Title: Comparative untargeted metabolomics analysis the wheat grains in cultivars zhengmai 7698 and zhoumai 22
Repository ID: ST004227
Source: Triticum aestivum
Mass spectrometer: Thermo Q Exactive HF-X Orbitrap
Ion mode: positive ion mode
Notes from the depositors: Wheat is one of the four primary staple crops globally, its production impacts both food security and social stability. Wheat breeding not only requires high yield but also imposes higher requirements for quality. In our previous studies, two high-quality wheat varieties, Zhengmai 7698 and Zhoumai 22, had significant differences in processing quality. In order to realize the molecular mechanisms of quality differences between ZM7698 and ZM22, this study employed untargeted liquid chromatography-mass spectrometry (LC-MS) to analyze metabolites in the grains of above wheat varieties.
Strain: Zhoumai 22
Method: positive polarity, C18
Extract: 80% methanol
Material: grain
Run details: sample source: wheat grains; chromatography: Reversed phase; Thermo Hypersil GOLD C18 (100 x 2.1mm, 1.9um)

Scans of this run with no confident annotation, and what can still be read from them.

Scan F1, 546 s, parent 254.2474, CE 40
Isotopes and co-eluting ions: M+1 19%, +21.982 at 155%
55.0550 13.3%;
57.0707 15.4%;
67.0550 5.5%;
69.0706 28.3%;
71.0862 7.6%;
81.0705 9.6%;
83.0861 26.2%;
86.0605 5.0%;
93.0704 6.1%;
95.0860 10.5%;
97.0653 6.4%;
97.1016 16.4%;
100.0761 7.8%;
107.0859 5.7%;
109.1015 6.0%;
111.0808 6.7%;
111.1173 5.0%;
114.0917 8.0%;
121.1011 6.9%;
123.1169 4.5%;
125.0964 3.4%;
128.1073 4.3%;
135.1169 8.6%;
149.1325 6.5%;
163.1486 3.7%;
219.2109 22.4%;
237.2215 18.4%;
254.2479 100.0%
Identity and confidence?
Ion C16H32NO+, likely [M+H]+ of C16H31NO; structure open. Estimated probability 0.75.
Annotated peaks: 55.0550 C4H7+; 57.0707 C4H9+; 67.0550 C5H7+; 69.0706 C5H9+; 71.0862 C5H11+; 81.0705 C6H9+; 83.0861 C6H11+; 86.0605 C4H8NO+; 93.0704 C7H9+; 95.0860 C7H11+; 97.0653 C6H9O+; 97.1016 C7H13+; 100.0761 C5H10NO+; 107.0859 C8H11+; 109.1015 C8H13+; 111.0808 C7H11O+; 111.1173 C8H15+; 114.0917 C6H12NO+; 121.1011 C9H13+; 123.1169 C9H15+; 125.0964 C8H13O+; 128.1073 C7H14NO+; 135.1169 C10H15+; 219.2109 C16H27+; 237.2215 C16H29O+; 254.2479 precursor

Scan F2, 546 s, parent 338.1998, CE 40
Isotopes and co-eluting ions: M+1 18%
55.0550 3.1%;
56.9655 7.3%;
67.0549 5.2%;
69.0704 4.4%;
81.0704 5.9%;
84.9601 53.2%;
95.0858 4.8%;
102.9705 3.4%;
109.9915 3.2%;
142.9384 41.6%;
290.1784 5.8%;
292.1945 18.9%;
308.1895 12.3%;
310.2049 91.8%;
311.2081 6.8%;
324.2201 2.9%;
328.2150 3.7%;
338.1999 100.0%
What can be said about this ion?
Losses from the precursor: CO to 310.2049, CH2O to 308.1895, CH2O2 to 292.1945. Fragments with one fitting formula: 95.0858 C7H11+, 81.0704 C6H9+, 67.0549 C5H7+.

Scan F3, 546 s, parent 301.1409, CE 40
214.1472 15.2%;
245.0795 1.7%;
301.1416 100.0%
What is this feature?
Composition C16H22NaO4+; not identified further. This scan alone may not settle the call. The spectrum may be mixed.

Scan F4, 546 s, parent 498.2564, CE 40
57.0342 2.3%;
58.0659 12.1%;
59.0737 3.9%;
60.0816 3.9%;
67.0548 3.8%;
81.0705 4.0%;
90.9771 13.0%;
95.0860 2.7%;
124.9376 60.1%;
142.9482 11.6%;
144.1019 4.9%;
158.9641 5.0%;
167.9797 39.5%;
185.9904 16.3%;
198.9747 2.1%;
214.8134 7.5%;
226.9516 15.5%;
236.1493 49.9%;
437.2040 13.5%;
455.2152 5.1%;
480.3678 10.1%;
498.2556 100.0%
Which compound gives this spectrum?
Fragments with one fitting formula: 81.0705 C6H9+, 67.0548 C5H7+, 60.0816 C3H10N+, 58.0659 C3H8N+. The spectrum may be mixed.

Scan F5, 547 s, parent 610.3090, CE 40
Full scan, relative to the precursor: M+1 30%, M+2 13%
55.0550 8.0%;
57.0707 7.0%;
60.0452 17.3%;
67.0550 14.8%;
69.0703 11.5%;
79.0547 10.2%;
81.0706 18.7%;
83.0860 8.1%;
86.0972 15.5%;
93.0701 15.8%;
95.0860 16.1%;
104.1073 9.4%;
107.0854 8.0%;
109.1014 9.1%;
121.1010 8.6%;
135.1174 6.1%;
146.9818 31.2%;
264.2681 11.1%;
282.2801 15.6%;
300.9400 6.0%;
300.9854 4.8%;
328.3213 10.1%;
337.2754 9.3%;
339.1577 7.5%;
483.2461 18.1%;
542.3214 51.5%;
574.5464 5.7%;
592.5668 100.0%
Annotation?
Fragments with one fitting formula: 135.1174 C10H15+, 121.1010 C9H13+, 109.1014 C8H13+, 107.0854 C8H11+, 104.1073 C5H14NO+, 95.0860 C7H11+, 93.0701 C7H9+, 86.0972 C5H12N+, 83.0860 C6H11+, 81.0706 C6H9+, 79.0547 C6H7+, 69.0703 C5H9+, 67.0550 C5H7+, 60.0452 C2H6NO+, 57.0707 C4H9+, 55.0550 C4H7+. Possible markers: 86.0972 (leucine or isoleucine immonium).

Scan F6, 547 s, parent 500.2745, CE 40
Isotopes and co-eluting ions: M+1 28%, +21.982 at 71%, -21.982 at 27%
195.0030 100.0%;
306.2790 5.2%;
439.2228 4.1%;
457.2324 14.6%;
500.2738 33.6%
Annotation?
Ion C23H44NNaO7P+, likely [M+Na]+ of C23H44NO7P; structure open. Estimated probability 0.98.
Annotated peaks: 195.0030 C3H9NaO6P+; 306.2790 C20H36NO+; 439.2228 C21H37NaO6P+; 457.2324 C21H39NaO7P+; 500.2738 precursor
Chance of each structure for C23H44NO7P [M+Na]+: GP-NAE 18:2, CCCCCC=CCC=CCCCCCCCC(=O)NCCOP(=O)(O)OCC(O)CO: 24%; none of these: 76%

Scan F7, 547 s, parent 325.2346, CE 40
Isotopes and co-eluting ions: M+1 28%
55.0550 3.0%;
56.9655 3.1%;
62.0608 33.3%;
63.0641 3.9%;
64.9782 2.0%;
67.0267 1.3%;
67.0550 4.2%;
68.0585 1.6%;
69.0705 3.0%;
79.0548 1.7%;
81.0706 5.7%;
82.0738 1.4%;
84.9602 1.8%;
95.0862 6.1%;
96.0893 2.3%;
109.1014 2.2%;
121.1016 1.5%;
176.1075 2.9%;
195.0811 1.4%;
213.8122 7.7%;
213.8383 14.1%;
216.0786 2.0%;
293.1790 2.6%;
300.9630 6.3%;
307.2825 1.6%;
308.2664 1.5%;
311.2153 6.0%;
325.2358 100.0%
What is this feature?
Best ion formula, uncertain: C17H34NaO4+. This ion alone may not settle the call.

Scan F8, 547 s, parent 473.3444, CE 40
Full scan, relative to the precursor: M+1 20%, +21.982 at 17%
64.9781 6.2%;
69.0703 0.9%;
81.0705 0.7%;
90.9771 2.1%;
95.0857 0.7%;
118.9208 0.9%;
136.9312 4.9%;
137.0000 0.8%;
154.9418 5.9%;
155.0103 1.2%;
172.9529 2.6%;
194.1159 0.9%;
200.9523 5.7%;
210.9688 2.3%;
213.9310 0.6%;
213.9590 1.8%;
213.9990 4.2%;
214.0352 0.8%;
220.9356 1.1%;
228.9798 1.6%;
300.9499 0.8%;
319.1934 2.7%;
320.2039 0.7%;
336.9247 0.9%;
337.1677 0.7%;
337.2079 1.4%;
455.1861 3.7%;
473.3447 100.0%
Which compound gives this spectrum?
Fragments with one fitting formula: 95.0857 C7H11+, 81.0705 C6H9+, 69.0703 C5H9+.

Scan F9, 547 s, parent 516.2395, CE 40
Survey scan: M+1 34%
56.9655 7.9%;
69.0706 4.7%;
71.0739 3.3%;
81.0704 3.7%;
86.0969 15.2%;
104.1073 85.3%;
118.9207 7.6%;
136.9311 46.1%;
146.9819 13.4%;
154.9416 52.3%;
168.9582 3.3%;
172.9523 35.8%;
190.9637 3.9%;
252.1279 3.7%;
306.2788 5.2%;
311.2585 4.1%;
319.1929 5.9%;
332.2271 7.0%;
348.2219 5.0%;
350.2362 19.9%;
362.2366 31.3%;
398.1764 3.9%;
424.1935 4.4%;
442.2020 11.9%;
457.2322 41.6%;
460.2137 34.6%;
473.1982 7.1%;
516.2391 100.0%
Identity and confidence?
Fragments with one fitting formula: 104.1073 C5H14NO+, 86.0969 C5H12N+, 69.0706 C5H9+. Possible markers: 104.1073 (choline), 86.0969 (leucine or isoleucine immonium).

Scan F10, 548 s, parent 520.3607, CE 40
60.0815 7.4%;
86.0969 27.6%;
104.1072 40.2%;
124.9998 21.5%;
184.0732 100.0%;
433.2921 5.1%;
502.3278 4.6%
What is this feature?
Fragments with one fitting formula: 104.1072 C5H14NO+, 86.0969 C5H12N+, 60.0815 C3H10N+. Possible markers: 104.1072 (choline). Tentative formulas, best first: C28H51NNaO6+ (94% of fragment height). The spectrum may be mixed.

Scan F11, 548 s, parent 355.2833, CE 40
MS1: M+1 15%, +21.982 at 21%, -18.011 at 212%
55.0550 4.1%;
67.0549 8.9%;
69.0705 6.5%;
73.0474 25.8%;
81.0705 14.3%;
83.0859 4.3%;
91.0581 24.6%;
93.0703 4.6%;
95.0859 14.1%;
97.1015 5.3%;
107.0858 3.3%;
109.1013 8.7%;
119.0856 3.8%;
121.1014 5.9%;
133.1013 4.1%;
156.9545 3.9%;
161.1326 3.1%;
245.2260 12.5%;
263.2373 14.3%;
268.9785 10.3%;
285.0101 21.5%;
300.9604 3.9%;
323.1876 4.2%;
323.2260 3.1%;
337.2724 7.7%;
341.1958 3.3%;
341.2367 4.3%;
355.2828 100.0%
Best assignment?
Fragments with one fitting formula: 133.1013 C10H13+, 121.1014 C9H13+, 119.0856 C9H11+, 109.1013 C8H13+, 107.0858 C8H11+, 97.1015 C7H13+, 95.0859 C7H11+, 93.0703 C7H9+, 83.0859 C6H11+, 81.0705 C6H9+, 69.0705 C5H9+, 67.0549 C5H7+, 55.0550 C4H7+.

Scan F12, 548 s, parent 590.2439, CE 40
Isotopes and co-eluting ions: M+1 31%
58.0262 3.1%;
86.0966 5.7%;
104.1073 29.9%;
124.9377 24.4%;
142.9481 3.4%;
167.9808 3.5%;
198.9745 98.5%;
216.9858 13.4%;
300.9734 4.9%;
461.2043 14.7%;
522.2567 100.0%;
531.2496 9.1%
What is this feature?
Best ion formula, uncertain: C26H40NO14+. Estimated probability 0.51.
Annotated peaks: 86.0966 C5H12N+; 104.1073 C5H14NO+; 461.2043 C21H33O11+

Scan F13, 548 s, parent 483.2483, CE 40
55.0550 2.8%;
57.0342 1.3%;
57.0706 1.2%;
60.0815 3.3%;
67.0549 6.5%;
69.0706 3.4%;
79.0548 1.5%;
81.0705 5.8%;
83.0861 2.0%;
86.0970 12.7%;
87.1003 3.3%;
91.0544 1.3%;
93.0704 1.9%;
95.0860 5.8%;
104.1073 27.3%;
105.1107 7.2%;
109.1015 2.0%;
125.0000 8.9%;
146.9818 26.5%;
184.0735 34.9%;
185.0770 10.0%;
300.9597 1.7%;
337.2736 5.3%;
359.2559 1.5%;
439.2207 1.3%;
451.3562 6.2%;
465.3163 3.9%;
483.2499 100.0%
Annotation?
Fragments with one fitting formula: 109.1015 C8H13+, 104.1073 C5H14NO+, 95.0860 C7H11+, 93.0704 C7H9+, 86.0970 C5H12N+, 83.0861 C6H11+, 81.0705 C6H9+, 69.0706 C5H9+, 67.0549 C5H7+, 60.0815 C3H10N+, 55.0550 C4H7+. Possible markers: 104.1073 (choline). The spectrum may be mixed.

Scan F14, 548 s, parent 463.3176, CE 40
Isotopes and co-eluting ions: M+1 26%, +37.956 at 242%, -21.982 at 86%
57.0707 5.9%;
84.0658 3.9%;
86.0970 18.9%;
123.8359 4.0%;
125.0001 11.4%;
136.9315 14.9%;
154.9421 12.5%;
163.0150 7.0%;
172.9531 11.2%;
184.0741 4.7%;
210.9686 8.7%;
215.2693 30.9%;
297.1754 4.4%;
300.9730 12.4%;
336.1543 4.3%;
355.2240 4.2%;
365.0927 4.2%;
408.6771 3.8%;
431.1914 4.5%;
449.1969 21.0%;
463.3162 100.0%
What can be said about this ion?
Fragments with one fitting formula: 86.0970 C5H12N+, 57.0707 C4H9+.

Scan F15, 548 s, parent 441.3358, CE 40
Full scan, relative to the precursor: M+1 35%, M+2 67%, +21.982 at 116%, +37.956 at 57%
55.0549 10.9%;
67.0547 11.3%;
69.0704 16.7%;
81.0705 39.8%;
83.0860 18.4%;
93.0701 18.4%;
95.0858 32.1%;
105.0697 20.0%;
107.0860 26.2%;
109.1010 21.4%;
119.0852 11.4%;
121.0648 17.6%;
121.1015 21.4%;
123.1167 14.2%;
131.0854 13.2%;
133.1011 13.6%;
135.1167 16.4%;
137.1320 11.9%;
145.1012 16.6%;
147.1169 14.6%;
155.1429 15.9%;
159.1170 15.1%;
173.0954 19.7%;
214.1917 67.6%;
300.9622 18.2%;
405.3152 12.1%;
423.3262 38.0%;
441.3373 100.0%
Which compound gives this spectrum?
Composition C29H45O3+; not identified further. Estimated probability 1.00.
Annotated peaks: 55.0549 C4H7+; 67.0547 C5H7+; 69.0704 C5H9+; 81.0705 C6H9+; 83.0860 C6H11+; 93.0701 C7H9+; 95.0858 C7H11+; 105.0697 C8H9+; 107.0860 C8H11+; 109.1010 C8H13+; 119.0852 C9H11+; 121.0648 C8H9O+; 121.1015 C9H13+; 123.1167 C9H15+; 131.0854 C10H11+; 133.1011 C10H13+; 135.1167 C10H15+; 137.1320 C10H17+; 145.1012 C11H13+; 147.1169 C11H15+; 155.1429 C10H19O+; 159.1170 C12H15+; 405.3152 C29H41O+; 423.3262 C29H43O2+; 441.3373 precursor

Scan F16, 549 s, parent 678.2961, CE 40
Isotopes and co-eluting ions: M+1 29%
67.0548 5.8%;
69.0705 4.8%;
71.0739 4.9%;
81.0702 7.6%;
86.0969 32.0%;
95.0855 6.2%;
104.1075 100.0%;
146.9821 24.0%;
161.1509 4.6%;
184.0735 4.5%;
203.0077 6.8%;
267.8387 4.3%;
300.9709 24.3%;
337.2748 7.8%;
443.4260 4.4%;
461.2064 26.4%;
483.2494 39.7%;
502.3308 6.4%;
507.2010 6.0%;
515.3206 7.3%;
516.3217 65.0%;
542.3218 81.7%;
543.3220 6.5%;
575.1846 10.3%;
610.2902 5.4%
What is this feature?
Fragments with one fitting formula: 104.1075 C5H14NO+, 95.0855 C7H11+, 86.0969 C5H12N+, 81.0702 C6H9+, 67.0548 C5H7+. Possible markers: 104.1075 (choline).

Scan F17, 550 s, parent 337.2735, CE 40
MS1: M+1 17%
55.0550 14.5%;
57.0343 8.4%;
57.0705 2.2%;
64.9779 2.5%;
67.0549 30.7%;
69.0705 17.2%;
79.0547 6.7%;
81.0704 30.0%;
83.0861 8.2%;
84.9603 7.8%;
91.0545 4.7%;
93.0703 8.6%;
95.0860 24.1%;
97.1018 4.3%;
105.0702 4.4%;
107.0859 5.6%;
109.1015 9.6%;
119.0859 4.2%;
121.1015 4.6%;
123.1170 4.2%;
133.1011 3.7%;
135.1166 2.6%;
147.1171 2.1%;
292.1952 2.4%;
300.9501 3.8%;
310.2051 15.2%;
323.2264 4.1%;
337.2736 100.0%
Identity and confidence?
A weak lead: MG 18:2, C21H38O4, [M+H-H2O]+. Estimated probability 0.69.
Annotated peaks: 55.0550 C4H7+; 57.0343 C3H5O+; 57.0705 C4H9+; 67.0549 C5H7+; 69.0705 C5H9+; 79.0547 C6H7+; 81.0704 C6H9+; 83.0861 C6H11+; 91.0545 C7H7+; 93.0703 C7H9+; 95.0860 C7H11+; 97.1018 C7H13+; 105.0702 C8H9+; 107.0859 C8H11+; 109.1015 C8H13+; 119.0859 C9H11+; 121.1015 C9H13+; 123.1170 C9H15+; 133.1011 C10H13+; 135.1166 C10H15+; 147.1171 C11H15+; 337.2736 precursor

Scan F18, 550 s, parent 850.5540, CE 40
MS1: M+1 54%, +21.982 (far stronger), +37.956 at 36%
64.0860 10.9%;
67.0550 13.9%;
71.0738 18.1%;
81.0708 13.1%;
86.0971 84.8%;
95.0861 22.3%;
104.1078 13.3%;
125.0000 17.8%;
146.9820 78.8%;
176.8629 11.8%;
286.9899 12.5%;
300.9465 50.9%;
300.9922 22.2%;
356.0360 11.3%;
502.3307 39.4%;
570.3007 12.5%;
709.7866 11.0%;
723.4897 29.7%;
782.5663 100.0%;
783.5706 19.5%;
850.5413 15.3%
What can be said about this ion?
Fragments with one fitting formula: 104.1078 C5H14NO+, 95.0861 C7H11+, 86.0971 C5H12N+, 81.0708 C6H9+, 67.0550 C5H7+. Possible markers: 86.0971 (leucine or isoleucine immonium).

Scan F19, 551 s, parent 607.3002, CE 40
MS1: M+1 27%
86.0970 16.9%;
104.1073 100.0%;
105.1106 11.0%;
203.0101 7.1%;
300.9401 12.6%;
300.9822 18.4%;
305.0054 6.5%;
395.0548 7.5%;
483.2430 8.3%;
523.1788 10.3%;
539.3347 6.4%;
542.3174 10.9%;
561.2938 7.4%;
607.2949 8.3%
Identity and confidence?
Fragments with one fitting formula: 104.1073 C5H14NO+, 86.0970 C5H12N+. Possible markers: 104.1073 (choline), 86.0970 (leucine or isoleucine immonium).
